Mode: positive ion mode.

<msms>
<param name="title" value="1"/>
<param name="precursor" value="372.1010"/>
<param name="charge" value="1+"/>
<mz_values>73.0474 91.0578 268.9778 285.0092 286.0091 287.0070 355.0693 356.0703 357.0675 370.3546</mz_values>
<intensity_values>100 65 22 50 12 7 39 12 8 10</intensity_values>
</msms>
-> Likely siloxane background ion. This scan alone may not settle the call. Estimated probability 0.93. Retention 8 s.

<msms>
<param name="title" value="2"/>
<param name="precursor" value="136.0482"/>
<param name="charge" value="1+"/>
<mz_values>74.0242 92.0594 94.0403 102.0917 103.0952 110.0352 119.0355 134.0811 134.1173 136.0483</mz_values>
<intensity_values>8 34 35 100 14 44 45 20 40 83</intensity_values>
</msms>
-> Losses from the precursor: CO2 to 92.0594. Low-mass fragments fit 94.0403 C4H4N3+, 74.0242 C2H4NO2+. Retention 15 s.

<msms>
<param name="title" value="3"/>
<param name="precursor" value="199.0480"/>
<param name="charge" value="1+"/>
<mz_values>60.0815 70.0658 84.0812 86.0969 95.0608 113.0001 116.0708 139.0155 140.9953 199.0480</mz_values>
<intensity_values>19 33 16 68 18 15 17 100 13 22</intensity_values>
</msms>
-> Low-mass fragments fit 116.0708 C5H10NO2+, 95.0608 C5H7N2+, 60.0815 C3H10N+. Retention 17 s.

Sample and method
Source: Mus musculus
Instrument: Q Exactive
Study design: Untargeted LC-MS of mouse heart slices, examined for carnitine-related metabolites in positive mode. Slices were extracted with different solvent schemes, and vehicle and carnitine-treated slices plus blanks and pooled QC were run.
Run details: method: C8 column, positive mode, Q Exactive; extract: methanol-water (1:1); latitude and longitude as deposited: 35.19 N, 97.44 W; material: heart slices
Study: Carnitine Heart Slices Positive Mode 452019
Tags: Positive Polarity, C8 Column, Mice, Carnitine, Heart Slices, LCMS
